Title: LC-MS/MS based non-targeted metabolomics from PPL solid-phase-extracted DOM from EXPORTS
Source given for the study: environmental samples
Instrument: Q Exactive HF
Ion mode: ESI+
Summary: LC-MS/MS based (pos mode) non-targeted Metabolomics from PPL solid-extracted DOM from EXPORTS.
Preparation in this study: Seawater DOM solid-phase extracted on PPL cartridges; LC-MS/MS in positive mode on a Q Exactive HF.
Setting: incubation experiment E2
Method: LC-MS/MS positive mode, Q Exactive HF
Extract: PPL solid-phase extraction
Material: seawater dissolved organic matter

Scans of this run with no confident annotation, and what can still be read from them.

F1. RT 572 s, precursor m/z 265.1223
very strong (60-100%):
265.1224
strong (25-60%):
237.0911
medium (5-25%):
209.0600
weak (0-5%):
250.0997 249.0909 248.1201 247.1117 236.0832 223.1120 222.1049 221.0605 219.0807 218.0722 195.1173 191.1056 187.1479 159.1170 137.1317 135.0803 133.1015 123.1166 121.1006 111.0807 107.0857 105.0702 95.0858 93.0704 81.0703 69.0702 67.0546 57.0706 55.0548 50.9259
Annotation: Ion C18H17O2+, likely [M+H]+ of C18H16O2; structure open. Confidence 0.84.
Peaks: 57.0706 C4H9+; 81.0703 C6H9+; 93.0704 C7H9+; 95.0858 C7H11+; 111.0807 C7H11O+; 209.0600 C14H9O2+; 219.0807 C16H11O+; 221.0605 C15H9O2+; 223.1120 C16H15O+; 237.0911 C16H13O2+; 247.1117 C18H15O+; 265.1224 precursor
Possible structures for C18H16O2 [M+H]+ (probability): 1,2-diethylanthracene-9,10-dione, CCc1ccc2c(c1CC)C(=O)c1ccccc1C2=O 12%; 1,3-diethylanthracene-9,10-dione, CCc1cc(CC)c2c(c1)C(=O)c1ccccc1C2=O 4%; 2,3-diethylanthracene-9,10-dione, CCc1cc2c(cc1CC)C(=O)c1ccccc1C2=O 4%; other 80%

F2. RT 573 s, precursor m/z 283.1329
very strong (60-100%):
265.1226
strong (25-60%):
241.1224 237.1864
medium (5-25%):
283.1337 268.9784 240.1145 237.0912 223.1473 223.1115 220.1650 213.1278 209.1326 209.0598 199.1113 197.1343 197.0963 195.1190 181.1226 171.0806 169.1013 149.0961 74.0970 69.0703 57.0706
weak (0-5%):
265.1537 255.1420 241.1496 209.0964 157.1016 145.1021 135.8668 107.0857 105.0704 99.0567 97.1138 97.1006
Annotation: Ion C18H19O3+, likely [M+H]+ of C18H18O3; structure open. Confidence 0.85.
Peaks: 57.0706 C4H9+; 69.0703 C5H9+; 105.0704 C8H9+; 107.0857 C8H11+; 145.1021 C11H13+; 149.0961 C10H13O+; 157.1016 C12H13+; 169.1013 C13H13+; 171.0806 C12H11O+; 197.0963 C14H13O+; 209.0598 C14H9O2+; 209.0964 C15H13O+; 209.1326 C16H17+; 213.1278 C15H17O+; 237.0912 C16H13O2+; 241.1224 C16H17O2+; 265.1226 C18H17O2+; 283.1337 precursor

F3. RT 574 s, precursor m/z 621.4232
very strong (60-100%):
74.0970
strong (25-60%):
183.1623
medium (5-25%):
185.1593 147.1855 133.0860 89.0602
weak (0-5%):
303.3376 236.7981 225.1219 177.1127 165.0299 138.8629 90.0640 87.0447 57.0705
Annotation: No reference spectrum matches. No confident formula. Low-mass fragments fit 133.0860 C6H13O3+, 89.0602 C4H9O2+, 74.0970 C4H12N+. Often a marker: 89.0602 (polyethylene glycol unit); isomers are possible.

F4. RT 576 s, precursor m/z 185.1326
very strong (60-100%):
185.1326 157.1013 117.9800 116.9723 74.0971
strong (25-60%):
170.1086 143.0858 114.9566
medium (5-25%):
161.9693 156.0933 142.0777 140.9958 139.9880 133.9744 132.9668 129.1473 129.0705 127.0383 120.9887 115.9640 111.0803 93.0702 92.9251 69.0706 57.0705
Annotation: Ion formula probably C14H17+.

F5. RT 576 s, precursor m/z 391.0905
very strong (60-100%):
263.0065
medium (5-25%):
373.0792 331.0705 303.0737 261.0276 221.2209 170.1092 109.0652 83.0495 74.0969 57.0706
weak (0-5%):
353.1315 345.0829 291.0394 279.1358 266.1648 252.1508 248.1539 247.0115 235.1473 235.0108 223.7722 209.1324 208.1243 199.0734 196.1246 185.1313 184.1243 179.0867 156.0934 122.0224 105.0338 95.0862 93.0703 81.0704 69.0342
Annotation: Ion C20H24BrO3+, likely [M+H]+ of C20H23BrO3; structure open.

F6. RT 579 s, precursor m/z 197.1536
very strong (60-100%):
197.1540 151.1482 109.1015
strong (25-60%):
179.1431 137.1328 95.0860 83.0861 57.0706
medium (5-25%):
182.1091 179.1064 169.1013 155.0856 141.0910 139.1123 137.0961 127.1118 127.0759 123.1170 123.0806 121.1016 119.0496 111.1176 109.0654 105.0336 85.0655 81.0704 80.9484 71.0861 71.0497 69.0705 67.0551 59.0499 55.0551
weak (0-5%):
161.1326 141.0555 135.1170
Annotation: Ion C12H21O2+, likely [M+H]+ of C12H20O2; structure open. Confidence 0.80.
Peaks: 55.0551 C4H7+; 57.0706 C4H9+; 59.0499 C3H7O+; 67.0551 C5H7+; 69.0705 C5H9+; 71.0497 C4H7O+; 71.0861 C5H11+; 81.0704 C6H9+; 83.0861 C6H11+; 85.0655 C5H9O+; 95.0860 C7H11+; 109.0654 C7H9O+; 109.1015 C8H13+; 111.1176 C8H15+; 121.1016 C9H13+; 123.0806 C8H11O+; 123.1170 C9H15+; 127.0759 C7H11O2+; 127.1118 C8H15O+; 135.1170 C10H15+; 137.0961 C9H13O+; 137.1328 C10H17+; 139.1123 C9H15O+; 141.0910 C8H13O2+; 151.1482 C11H19+; 161.1326 C12H17+; 179.1431 C12H19O+; 197.1540 precursor

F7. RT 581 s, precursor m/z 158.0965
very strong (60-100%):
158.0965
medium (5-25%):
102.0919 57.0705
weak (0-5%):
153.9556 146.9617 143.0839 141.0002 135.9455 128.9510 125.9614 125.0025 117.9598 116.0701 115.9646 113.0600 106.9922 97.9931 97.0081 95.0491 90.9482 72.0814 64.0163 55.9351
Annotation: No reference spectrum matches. No confident formula. Low-mass fragments fit 57.0705 C4H9+.

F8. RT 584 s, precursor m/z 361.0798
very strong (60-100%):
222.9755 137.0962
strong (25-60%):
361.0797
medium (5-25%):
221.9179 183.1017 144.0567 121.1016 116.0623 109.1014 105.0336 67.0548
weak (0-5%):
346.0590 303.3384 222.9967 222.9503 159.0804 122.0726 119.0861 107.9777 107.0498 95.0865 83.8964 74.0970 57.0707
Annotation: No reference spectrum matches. Formula candidates: C13H18N2O8P+ (74% of fragment height); C14H18ClN2O7+ (74% of fragment height). If right, neutral C13H17N2O8P, [M+H]+. Assuming C13H18N2O8P+: peaks explained: 222.9755 C4H4N2O7P+, 183.1017 C10H15O3+, 137.0962 C9H13O+, 121.1016 C9H13+, 119.0861 C9H11+, 109.1014 C8H13+, 105.0336 C7H5O+, 95.0865 C7H11+, 74.0970 C4H12N+, 67.0548 C5H7+.

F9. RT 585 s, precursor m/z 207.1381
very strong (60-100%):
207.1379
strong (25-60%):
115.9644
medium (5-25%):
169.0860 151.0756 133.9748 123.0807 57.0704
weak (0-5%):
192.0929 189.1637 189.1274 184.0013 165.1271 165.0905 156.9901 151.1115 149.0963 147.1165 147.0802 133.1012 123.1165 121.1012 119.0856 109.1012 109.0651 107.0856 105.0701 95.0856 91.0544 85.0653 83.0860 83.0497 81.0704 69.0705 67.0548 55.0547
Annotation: The ion is C13H19O2+.

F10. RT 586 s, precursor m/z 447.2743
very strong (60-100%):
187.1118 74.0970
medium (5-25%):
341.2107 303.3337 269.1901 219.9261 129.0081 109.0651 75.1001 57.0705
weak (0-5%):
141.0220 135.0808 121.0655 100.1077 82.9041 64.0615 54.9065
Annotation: Ion formula probably C26H39O6+. Much of the strong signal is not assigned to this ion.

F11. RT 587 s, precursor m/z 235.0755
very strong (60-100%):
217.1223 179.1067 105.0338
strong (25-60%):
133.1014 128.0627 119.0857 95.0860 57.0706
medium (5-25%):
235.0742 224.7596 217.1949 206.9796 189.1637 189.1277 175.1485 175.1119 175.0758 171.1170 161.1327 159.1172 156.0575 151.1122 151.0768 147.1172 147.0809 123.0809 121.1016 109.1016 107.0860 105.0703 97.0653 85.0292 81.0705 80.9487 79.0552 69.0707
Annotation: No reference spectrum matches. No confident formula. Low-mass fragments fit 151.1122 C10H15O+, 123.0809 C8H11O+, 121.1016 C9H13+, 109.1016 C8H13+, 107.0860 C8H11+, 97.0653 C6H9O+, 95.0860 C7H11+, 85.0292 C4H5O2+, 81.0705 C6H9+, 57.0706 C4H9+.

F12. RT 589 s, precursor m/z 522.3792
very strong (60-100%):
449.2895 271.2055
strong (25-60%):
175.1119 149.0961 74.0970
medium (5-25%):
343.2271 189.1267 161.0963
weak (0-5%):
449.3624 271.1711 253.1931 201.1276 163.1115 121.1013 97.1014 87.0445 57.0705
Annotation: Ion formula probably C30H52NO6+.

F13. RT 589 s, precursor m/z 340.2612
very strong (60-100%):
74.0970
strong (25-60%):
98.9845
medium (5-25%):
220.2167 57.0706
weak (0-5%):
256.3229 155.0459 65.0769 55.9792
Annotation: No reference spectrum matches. No confident formula. Low-mass fragments fit 74.0970 C4H12N+, 57.0706 C4H9+.

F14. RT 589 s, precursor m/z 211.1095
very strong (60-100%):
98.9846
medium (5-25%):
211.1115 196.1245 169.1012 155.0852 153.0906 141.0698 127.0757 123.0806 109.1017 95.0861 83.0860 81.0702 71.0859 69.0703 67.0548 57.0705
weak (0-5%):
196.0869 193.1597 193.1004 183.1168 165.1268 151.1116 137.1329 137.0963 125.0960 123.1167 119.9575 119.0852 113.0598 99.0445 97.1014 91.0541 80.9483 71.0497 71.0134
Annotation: Ion formula probably C8H20O4P+. Confidence 0.73.
Peaks: 57.0705 C4H9+; 67.0548 C5H7+; 69.0703 C5H9+; 71.0497 C4H7O+; 71.0859 C5H11+; 81.0702 C6H9+; 83.0860 C6H11+; 95.0861 C7H11+; 98.9846 H4O4P+; 109.1017 C8H13+; 123.0806 C8H11O+; 211.1115 precursor

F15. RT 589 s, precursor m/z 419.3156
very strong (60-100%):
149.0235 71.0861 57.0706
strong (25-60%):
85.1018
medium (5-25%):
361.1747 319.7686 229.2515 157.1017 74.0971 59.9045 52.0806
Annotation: Ion C26H43O4+, likely [M+H]+ of C26H42O4; structure open. Class: Benzene and substituted derivatives. Confidence 0.96.
Peaks: 57.0706 C4H9+; 71.0861 C5H11+; 85.1018 C6H13+; 149.0235 C8H5O3+; 157.1017 C12H13+
Possible structures for C26H42O4 [M+H]+ (probability): Diisononyl phthalate, CC(C)CCCCCCOC(=O)c1ccccc1C(=O)OCCCCCCC(C)C 30%; Bis(3,5,5-trimethylhexyl) phthalate, CC(CCOC(=O)c1ccccc1C(=O)OCCC(C)CC(C)(C)C)CC(C)(C)C 5%; bis(2,4-dimethylheptyl) benzene-1,2-dicarboxylate, CCCC(C)CC(C)COC(=O)c1ccccc1C(=O)OCC(C)CC(C)CCC 3%; other 62%

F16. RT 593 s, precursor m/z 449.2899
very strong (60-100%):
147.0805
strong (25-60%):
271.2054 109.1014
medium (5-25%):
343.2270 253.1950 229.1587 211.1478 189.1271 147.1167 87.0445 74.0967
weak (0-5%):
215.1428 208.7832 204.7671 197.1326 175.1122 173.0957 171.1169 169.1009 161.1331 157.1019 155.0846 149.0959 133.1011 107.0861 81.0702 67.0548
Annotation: Ion formula probably C26H41O6+. Class: Prenol lipids. Confidence 0.84.
Peaks: 87.0445 C4H7O2+; 109.1014 C8H13+; 147.0805 C10H11O+; 147.1167 C11H15+; 149.0959 C10H13O+; 169.1009 C13H13+; 189.1271 C13H17O+; 229.1587 C16H21O+; 343.2270 C22H31O3+
